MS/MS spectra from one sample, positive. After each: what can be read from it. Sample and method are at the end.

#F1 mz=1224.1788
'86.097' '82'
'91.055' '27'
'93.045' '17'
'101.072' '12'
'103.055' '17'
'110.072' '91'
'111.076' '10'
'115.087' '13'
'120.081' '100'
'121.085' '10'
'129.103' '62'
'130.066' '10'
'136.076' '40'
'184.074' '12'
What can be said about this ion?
By mass alone: 136.076 C8H10NO+, 130.066 C9H8N+, 120.081 C8H10N+, 115.087 C5H11N2O+, 110.072 C5H8N3+, 103.055 C8H7+, 101.072 C4H9N2O+, 93.045 C5H5N2+, 91.055 C7H7+, 86.097 C5H12N+. Often a marker: 136.076 (tyrosine immonium), 120.081 (phenylalanine immonium), 110.072 (histidine immonium); isomers are possible. RT = 2.8 min

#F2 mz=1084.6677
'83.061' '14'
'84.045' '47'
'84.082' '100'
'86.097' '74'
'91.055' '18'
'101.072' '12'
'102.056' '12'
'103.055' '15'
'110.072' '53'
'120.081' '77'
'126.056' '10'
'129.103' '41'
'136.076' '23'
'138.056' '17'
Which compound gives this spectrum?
By mass alone: 138.056 C7H8NO2+, 136.076 C8H10NO+, 126.056 C6H8NO2+, 120.081 C8H10N+, 110.072 C5H8N3+, 103.055 C8H7+, 102.056 C4H8NO2+, 101.072 C4H9N2O+, 91.055 C7H7+, 86.097 C5H12N+, 84.082 C5H10N+, 84.045 C4H6NO+, 83.061 C4H7N2+. Often a marker: 136.076 (tyrosine immonium), 120.081 (phenylalanine immonium), 110.072 (histidine immonium); isomers are possible. RT = 6.0 min

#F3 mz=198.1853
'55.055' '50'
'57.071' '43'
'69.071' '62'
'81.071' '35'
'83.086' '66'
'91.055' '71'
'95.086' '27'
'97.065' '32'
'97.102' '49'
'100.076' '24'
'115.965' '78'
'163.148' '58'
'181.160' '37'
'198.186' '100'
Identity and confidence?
Composition C12H24NO+; not identified further. RT = 2.6 min.
Assigned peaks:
  55.055 C4H7+ (loss of C8H17NO)
  57.071 C4H9+ (loss of C8H15NO)
  69.071 C5H9+ (loss of C7H15NO)
  81.071 C6H9+ (loss of C6H15NO)
  83.086 C6H11+ (loss of C6H13NO)
  91.055 C7H7+ (loss of C5H17NO)
  95.086 C7H11+ (loss of C5H13NO)
  97.065 C6H9O+ (loss of C6H15N)
  97.102 C7H13+ (loss of C5H11NO)
  100.076 C5H10NO+ (loss of C7H14)
  163.148 C12H19+ (loss of H2O + NH3)
  181.160 C12H21O+ (loss of NH3)
  198.186 precursor

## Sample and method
Source: Mus musculus
Acquired on: Q Exactive Plus
Sample metadata: extract: methanol-water then dichloromethane-methanol; latitude and longitude as deposited: 35.19 N, 97.44 W; method: C8 reverse phase, positive polarity, ddMS2, Q Exactive Plus; material: lung tissue; health: influenza; treatment: influenza A virus infection
Title: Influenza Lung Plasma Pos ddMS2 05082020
